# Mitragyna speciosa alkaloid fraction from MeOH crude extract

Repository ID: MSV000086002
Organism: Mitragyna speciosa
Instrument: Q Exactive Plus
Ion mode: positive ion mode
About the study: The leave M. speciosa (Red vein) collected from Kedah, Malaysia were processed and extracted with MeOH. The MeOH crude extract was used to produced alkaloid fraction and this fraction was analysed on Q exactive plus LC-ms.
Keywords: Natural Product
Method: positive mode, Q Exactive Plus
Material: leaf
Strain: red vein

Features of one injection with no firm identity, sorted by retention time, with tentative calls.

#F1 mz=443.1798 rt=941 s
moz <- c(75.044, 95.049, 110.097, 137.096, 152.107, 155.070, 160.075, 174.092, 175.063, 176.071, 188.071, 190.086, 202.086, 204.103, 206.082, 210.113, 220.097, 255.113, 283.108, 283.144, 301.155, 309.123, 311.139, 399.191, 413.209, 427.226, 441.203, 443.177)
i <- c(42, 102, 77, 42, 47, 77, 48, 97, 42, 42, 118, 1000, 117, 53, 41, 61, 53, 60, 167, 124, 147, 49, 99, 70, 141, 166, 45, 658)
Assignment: Probably not a sample metabolite as such: calcium adduct ion, CaC17H31N4O7+. Estimated probability 0.51.

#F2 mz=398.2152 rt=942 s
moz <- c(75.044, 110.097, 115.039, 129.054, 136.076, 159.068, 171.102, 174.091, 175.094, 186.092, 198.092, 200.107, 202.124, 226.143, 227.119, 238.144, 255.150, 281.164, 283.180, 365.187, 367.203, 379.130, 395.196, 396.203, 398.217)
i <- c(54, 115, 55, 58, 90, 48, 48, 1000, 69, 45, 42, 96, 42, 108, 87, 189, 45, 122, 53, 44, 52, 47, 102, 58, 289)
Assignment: Low-mass fragments fit 115.039 C5H7O3+, 110.097 C7H12N+, 75.044 C3H7O2+.

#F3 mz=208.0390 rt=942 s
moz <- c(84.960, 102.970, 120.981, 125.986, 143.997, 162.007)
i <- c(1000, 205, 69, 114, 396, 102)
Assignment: Probably not a sample metabolite as such: calcium adduct ion, CaC7H10N3O2+. Estimated probability 0.80.

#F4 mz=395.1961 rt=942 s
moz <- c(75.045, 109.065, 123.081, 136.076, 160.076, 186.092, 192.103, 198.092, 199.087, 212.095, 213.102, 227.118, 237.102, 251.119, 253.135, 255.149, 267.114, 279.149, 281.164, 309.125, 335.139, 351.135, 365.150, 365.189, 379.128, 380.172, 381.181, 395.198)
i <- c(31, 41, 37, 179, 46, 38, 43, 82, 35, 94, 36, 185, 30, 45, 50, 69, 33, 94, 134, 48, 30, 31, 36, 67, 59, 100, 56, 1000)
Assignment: Ion formula probably C23H27N2O4+. May be an in-source fragment. Estimated probability 0.61.
Peak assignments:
75.045 C3H7O2+
109.065 C7H9O+
123.081 C8H11O+
136.076 C8H10NO+
160.076 C10H10NO+
186.092 C12H12NO+
192.103 C11H14NO2+
198.092 C13H12NO+
199.087 C12H11N2O+
212.095 C13H12N2O+•
213.102 C13H13N2O+
227.118 C14H15N2O+
237.102 C15H13N2O+
251.119 C16H15N2O+
255.149 C16H19N2O+
267.114 C16H15N2O2+
279.149 C18H19N2O+
281.164 C18H21N2O+
309.125 C18H17N2O3+ (loss of C5H10O)
335.139 C20H19N2O3+ (loss of C3H8O)
351.135 C20H19N2O4+ (loss of C3H8)
365.150 C21H21N2O4+ (loss of C2H6)
380.172 C22H24N2O4+•
381.181 C22H25N2O4+ (loss of CH2)
395.198 C23H27N2O4+ precursor

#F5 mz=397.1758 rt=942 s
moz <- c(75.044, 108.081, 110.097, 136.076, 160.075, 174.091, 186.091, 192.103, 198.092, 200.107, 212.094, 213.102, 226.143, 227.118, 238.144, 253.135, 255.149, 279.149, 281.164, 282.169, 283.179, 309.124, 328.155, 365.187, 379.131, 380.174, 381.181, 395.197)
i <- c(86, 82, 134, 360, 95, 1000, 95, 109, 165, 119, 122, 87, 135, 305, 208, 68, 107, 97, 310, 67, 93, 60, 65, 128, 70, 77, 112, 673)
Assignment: Ion C22H25N2O5+, likely [M+H]+ of C22H24N2O5; structure open. A better scan would help confirm this. Estimated probability 0.74.
Peak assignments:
75.044 C3H7O2+
108.081 C7H10N+
110.097 C7H12N+
136.076 C8H10NO+
160.075 C10H10NO+
174.091 C11H12NO+
186.091 C12H12NO+
192.103 C11H14NO2+
198.092 C13H12NO+
200.107 C13H14NO+
212.094 C13H12N2O+•
213.102 C13H13N2O+
226.143 C12H20NO3+
227.118 C14H15N2O+
238.144 C13H20NO3+
255.149 C16H19N2O+
279.149 C18H19N2O+
281.164 C18H21N2O+
283.179 C18H23N2O+
309.124 C18H17N2O3+ (loss of C4H8O2)
328.155 C19H22NO4+ (loss of C3H3NO)

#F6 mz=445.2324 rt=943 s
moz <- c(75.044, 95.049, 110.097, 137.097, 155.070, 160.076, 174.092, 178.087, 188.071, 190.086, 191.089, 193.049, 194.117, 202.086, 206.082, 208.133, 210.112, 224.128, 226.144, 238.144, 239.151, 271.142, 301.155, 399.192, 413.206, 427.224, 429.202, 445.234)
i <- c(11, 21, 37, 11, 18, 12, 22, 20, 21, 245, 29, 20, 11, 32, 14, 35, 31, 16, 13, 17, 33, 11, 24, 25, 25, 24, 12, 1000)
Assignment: Ion C24H33N2O6+, likely [M+H]+ of C24H32N2O6; structure open. Estimated probability 0.87.
Peak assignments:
75.044 C3H7O2+
95.049 C6H7O+
110.097 C7H12N+
137.097 C9H13O+
155.070 C8H11O3+
160.076 C10H10NO+
174.092 C11H12NO+
178.087 C10H12NO2+
188.071 C11H10NO2+
190.086 C11H12NO2+
193.049 C10H9O4+
194.117 C11H16NO2+
202.086 C12H12NO2+
206.082 C11H12NO3+
208.133 C12H18NO2+
210.112 C11H16NO3+
224.128 C12H18NO3+
226.144 C12H20NO3+
238.144 C13H20NO3+
239.151 C10H23O6+
301.155 C17H21N2O3+
399.192 C22H27N2O5+ (loss of C2H6O)
413.206 C23H29N2O5+ (loss of CH4O)
427.224 C24H31N2O5+ (loss of H2O)
429.202 C23H29N2O6+ (loss of CH4)
445.234 C24H33N2O6+ precursor

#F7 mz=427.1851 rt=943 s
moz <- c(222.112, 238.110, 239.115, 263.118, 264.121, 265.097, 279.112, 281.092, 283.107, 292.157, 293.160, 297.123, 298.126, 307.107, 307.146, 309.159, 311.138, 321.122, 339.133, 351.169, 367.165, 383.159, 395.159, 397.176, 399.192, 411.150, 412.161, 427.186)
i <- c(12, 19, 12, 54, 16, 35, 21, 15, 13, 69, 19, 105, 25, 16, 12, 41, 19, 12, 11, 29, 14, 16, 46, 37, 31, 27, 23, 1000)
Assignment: Ion C23H27N2O6+, likely [M+H]+ of C23H26N2O6; structure open. Estimated probability 0.86.
Peak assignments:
222.112 C12H16NO3+
238.110 C15H14N2O+•
239.115 C12H17NO4+•
263.118 C17H15N2O+
265.097 C16H13N2O2+
279.112 C17H15N2O2+
281.092 C16H13N2O3+
283.107 C16H15N2O3+
292.157 C19H20N2O+•
297.123 C17H17N2O3+
307.107 C18H15N2O3+
307.146 C19H19N2O2+
309.159 C19H21N2O2+
311.138 C18H19N2O3+
321.122 C19H17N2O3+
339.133 C19H19N2O4+ (loss of C4H8O2)
351.169 C21H23N2O3+ (loss of C2H4O3)
367.165 C21H23N2O4+ (loss of C2H4O2)
383.159 C21H23N2O5+ (loss of C2H4O)
395.159 C22H23N2O5+ (loss of CH4O)
397.176 C22H25N2O5+ (loss of CH2O)
399.192 C22H27N2O5+ (loss of CO)
412.161 C22H24N2O6+•
427.186 C23H27N2O6+ precursor

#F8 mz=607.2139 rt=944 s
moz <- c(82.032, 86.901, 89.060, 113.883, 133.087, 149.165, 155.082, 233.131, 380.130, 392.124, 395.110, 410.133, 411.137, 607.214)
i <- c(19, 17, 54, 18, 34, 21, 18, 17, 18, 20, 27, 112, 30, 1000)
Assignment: Low-mass fragments fit 133.087 C6H13O3+, 89.060 C4H9O2+. Often a marker: 133.087 (polyethylene glycol unit), 89.060 (polyethylene glycol unit); isomers are possible. Candidate ion formulas, none certain: C28H35N2O13+ (score 0.20, explains 75%).
